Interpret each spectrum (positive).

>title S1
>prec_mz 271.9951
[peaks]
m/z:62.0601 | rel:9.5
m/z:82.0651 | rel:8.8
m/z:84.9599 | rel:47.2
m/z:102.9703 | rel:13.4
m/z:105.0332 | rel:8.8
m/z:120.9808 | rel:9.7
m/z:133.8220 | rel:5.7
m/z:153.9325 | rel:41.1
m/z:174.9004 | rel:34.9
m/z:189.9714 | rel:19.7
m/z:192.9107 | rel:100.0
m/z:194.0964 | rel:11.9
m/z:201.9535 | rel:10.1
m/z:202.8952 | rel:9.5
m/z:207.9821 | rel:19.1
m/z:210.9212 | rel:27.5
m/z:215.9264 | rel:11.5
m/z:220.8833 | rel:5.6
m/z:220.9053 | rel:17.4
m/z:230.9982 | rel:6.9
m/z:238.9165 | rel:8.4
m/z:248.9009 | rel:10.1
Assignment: Likely inorganic or metal-containing ion. Estimated probability 0.80. Energy setting: 30.

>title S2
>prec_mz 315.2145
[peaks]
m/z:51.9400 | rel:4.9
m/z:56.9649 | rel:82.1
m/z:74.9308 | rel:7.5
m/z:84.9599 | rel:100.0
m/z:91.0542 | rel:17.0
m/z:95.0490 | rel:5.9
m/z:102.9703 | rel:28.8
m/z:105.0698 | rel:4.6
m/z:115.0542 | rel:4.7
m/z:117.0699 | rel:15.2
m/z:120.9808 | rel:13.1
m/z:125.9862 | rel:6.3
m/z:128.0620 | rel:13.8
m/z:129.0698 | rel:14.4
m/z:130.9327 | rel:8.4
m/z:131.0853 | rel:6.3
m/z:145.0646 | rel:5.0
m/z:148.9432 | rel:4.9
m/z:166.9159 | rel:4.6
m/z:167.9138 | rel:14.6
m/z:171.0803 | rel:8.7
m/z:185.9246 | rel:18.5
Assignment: Tentative composition C15H32NaO5+. This ion alone may not settle the call. Much of the strong signal is not assigned to this ion. Energy setting: 80.

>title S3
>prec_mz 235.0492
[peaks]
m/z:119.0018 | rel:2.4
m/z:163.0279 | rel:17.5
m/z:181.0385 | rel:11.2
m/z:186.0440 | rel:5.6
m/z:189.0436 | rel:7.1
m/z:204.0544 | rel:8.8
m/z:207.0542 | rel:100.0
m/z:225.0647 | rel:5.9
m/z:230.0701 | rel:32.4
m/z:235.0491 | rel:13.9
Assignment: Likely metal adduct ion. Estimated probability 0.80. Energy setting: 20.

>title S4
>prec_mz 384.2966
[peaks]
m/z:51.8956 | rel:3.7
m/z:57.9284 | rel:2.5
m/z:75.0247 | rel:2.9
m/z:86.8967 | rel:5.4
m/z:103.0757 | rel:88.4 | ann:C5H11O2+
m/z:107.9671 | rel:4.9
m/z:121.0862 | rel:6.0 | ann:C5H13O3+
m/z:163.1331 | rel:6.7 | ann:C8H19O3+
m/z:175.1329 | rel:12.7 | ann:C9H19O3+
m/z:178.2255 | rel:8.1
m/z:240.8172 | rel:4.6
m/z:258.2319 | rel:4.8
m/z:278.2422 | rel:4.8
m/z:360.8525 | rel:4.0
m/z:360.9131 | rel:8.7
m/z:384.2964 | rel:100.0 | ann:C18H42NO7+ (precursor)
Assignment: C18H42NO7+; most likely C18H38O7 as [M+NH4]+. No structure assigned. Likely class: Organooxygen compounds. This scan alone may not settle the call. Estimated probability 0.86. Energy setting: 10.
Possible structures for C18H38O7 [M+NH4]+ (probability): CCCCOCCOCCOCOCOCCOCCOCCCC (in silico) (0.17) | something else (0.83)

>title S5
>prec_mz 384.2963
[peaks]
m/z:67.9674 | rel:3.5
m/z:85.8995 | rel:3.8
m/z:92.9011 | rel:2.0
m/z:103.0756 | rel:88.2 | ann:C5H11O2+
m/z:107.9091 | rel:3.7
m/z:127.1109 | rel:3.9
m/z:145.1555 | rel:4.4
m/z:163.1334 | rel:6.9 | ann:C8H19O3+
m/z:175.1332 | rel:11.0 | ann:C9H19O3+
m/z:200.1284 | rel:3.2
m/z:232.9290 | rel:6.8
m/z:248.8839 | rel:3.3
m/z:306.8020 | rel:3.8
m/z:320.9136 | rel:3.0
m/z:337.2590 | rel:4.8 | ann:C17H37O6+ (CH5NO lost)
m/z:337.8334 | rel:4.8
m/z:339.2303 | rel:3.3
m/z:343.1317 | rel:3.5
m/z:360.7967 | rel:3.8
m/z:360.9140 | rel:5.3
m/z:384.2963 | rel:100.0 | ann:C18H42NO7+ (precursor)
Assignment: C18H42NO7+; most likely C18H38O7 as [M+NH4]+. No structure assigned. Likely class: Organooxygen compounds. This scan alone may not settle the call. Estimated probability 0.78. Energy setting: 10.

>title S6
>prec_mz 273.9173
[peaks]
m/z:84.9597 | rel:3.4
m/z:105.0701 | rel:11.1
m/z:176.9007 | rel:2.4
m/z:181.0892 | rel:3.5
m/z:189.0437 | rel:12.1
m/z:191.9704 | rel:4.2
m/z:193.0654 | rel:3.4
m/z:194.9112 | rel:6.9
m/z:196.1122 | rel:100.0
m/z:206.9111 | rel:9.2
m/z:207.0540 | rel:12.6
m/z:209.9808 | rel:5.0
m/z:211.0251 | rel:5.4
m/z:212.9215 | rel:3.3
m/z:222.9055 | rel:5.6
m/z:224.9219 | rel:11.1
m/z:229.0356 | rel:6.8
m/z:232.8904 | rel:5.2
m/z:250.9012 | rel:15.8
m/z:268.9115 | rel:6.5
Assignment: Likely inorganic or metal-containing ion. Estimated probability 0.80. Energy setting: 20.

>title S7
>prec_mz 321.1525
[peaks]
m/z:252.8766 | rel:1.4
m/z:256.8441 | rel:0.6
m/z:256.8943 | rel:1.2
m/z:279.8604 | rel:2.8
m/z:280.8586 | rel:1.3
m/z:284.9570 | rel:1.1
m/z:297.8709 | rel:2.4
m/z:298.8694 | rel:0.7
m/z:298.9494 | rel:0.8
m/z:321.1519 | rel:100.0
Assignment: Ion formula C12H26NaO8+; adduct and structure open. This scan alone may not settle the call. Energy setting: 10.

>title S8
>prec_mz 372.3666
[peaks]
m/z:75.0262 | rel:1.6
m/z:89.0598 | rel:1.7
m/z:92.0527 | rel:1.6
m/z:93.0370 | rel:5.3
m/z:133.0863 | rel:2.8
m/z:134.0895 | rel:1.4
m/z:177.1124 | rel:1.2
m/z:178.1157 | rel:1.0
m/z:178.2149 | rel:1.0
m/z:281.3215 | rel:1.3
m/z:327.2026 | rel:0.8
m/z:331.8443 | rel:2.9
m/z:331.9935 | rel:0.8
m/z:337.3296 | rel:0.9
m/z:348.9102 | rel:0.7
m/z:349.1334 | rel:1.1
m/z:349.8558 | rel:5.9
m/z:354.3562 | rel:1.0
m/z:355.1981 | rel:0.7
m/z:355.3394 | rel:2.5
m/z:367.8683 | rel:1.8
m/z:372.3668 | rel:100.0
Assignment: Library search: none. Formula: undetermined. Neutral losses: NH3 to 355.3394, H2O to 354.3562, H2O + NH3 to 337.3296. Fragments with one fitting formula: 133.0863 C6H13O3+, 89.0598 C4H9O2+. Often a marker: 133.0863 (polyethylene glycol unit), 89.0598 (polyethylene glycol unit); isomers are possible. Energy setting: 10.

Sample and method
Source given for the study: Homo sapiens
Title: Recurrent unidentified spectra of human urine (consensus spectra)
